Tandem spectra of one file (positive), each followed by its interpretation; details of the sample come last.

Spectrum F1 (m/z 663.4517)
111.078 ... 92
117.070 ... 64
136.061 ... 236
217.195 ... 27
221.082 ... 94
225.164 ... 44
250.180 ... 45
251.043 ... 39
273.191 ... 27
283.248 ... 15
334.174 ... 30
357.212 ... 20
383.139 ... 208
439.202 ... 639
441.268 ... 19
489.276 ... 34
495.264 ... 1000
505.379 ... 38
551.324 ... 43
Ion formula probably C42H64O4P+. The call may need more than this one scan. Estimated probability 0.73. Eluted at 1269 s.
Candidates for C42H63O4P [M+H]+, with the chance of each: 0.12 Tris(2,4-di-tert-butylphenyl)phosphate, CC(C)(C)c1ccc(OP(=O)(Oc2ccc(C(C)(C)C)cc2C(C)(C)C)Oc2ccc(C(C)(C)C)cc2C(C)(C)C)c(C(C)(C)C)c1; 0.03 tris[4-(2,4,4-trimethylpentan-2-yl)phenyl] phosphate, CC(C)(C)CC(C)(C)c1ccc(OP(=O)(Oc2ccc(C(C)(C)CC(C)(C)C)cc2)Oc2ccc(C(C)(C)CC(C)(C)C)cc2)cc1; 0.03 tris(4-octylphenyl) phosphate, CCCCCCCCc1ccc(OP(=O)(Oc2ccc(CCCCCCCC)cc2)Oc2ccc(CCCCCCCC)cc2)cc1; 0.03 tris(3,5-ditert-butylphenyl) phosphate, CC(C)(C)c1cc(OP(=O)(Oc2cc(C(C)(C)C)cc(C(C)(C)C)c2)Oc2cc(C(C)(C)C)cc(C(C)(C)C)c2)cc(C(C)(C)C)c1; 0.79 none of these

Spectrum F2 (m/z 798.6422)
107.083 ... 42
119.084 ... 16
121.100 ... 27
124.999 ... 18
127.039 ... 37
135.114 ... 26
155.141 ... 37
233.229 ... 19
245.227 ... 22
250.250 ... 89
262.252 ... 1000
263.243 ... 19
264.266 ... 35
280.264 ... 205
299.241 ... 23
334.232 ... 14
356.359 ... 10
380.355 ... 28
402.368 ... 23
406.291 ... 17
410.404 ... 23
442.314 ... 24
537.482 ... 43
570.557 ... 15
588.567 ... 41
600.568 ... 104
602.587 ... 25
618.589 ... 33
Tentatively the lipid HexCer 40:2;O3 (C46H87NO9, [M+H]+). Estimated probability 0.62. Eluted at 1275 s.

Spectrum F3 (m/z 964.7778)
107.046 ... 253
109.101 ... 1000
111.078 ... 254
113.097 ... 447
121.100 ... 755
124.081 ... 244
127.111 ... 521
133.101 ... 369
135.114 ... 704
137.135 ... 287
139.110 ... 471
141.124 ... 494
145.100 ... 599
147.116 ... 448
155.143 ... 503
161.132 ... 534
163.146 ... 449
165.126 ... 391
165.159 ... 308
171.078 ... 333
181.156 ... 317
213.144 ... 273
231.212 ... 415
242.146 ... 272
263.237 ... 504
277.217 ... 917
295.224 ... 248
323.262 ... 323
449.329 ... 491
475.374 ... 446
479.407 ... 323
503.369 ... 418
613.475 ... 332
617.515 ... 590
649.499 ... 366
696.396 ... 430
Small ions: 161.132 C12H17+, 147.116 C11H15+, 145.100 C11H13+, 127.111 C8H15O+. Eluted at 1290 s.

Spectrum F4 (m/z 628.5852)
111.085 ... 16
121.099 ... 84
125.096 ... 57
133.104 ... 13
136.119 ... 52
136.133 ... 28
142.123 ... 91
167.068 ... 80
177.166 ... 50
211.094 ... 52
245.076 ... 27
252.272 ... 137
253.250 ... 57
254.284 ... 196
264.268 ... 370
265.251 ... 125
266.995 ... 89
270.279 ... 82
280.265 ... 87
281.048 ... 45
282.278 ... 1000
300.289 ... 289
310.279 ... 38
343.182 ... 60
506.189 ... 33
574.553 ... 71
Probably Cer 38:0;O4, C38H77NO5, as [M+H]+. Estimated probability 0.85. Eluted at 1311 s.

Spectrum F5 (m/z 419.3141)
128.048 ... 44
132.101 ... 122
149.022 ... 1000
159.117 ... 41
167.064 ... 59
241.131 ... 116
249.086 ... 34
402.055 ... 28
Ion C26H43O4+, likely [M+H]+ of C26H42O4; structure open. Estimated probability 0.78. Eluted at 1333 s.
Candidates for C26H42O4 [M+H]+, with the chance of each: 0.16 Diisononyl phthalate, CC(C)CCCCCCOC(=O)c1ccccc1C(=O)OCCCCCCC(C)C; 0.05 Octyl decyl phthalate, CCCCCCCCCCOC(=O)c1ccccc1C(=O)OCCCCCCCC; 0.03 Dinonyl phthalate, CCCCCCCCCOC(=O)c1ccccc1C(=O)OCCCCCCCCC; 0.76 none of these

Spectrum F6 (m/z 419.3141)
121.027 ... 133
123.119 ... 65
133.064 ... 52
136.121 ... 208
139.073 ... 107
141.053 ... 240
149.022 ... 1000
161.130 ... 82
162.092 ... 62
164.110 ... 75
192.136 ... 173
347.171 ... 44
Assigned ions: 149.022 C8H5O3+, 141.053 C7H9O3+, 121.027 C7H5O2+. Ion C26H43O4+, likely [M+H]+ of C26H42O4; structure open. Estimated probability 0.81. Eluted at 1361 s.
Candidates for C26H42O4 [M+H]+, with the chance of each: 0.11 Diisononyl phthalate, CC(C)CCCCCCOC(=O)c1ccccc1C(=O)OCCCCCCC(C)C; 0.06 CCCCCCCCCCCCOC(=O)c1ccccc1C(=O)OC(CC)C(C)C; 0.06 Octyl decyl phthalate, CCCCCCCCCCOC(=O)c1ccccc1C(=O)OCCCCCCCC; 0.05 Dinonyl phthalate, CCCCCCCCCOC(=O)c1ccccc1C(=O)OCCCCCCCCC; 0.72 none of these

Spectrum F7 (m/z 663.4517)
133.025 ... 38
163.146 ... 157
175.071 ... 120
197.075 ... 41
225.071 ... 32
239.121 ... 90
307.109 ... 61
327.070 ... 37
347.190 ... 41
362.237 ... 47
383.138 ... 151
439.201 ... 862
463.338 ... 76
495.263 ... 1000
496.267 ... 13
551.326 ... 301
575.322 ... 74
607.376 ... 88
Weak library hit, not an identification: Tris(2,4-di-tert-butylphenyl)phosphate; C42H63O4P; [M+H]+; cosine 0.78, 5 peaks. Eluted at 1362 s.

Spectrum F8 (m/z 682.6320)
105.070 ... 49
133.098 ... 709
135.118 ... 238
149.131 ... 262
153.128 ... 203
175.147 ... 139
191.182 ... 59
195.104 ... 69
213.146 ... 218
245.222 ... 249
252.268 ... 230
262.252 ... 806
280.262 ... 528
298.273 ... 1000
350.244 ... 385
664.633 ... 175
Main product ions: 298.273 C18H36NO2+, 280.262 C18H34NO+, 262.252 C18H32N+, 149.131 C11H17+. Probably Cer 42:1;O4, C42H83NO5, as [M+H]+. Estimated probability 0.74. Eluted at 1364 s.

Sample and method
Source: Oldenlandia diffusa
Mass spectrometer: 6545 Q-TOF LC/MS
Preparation in this study: 50% ethanol extract; LC-Q-TOF (Agilent 6545), positive ion mode, data-dependent acquisition.
Sample: extract: 50% ethanol; material: herbal medicine (traditional Chinese medicine) extract
Project: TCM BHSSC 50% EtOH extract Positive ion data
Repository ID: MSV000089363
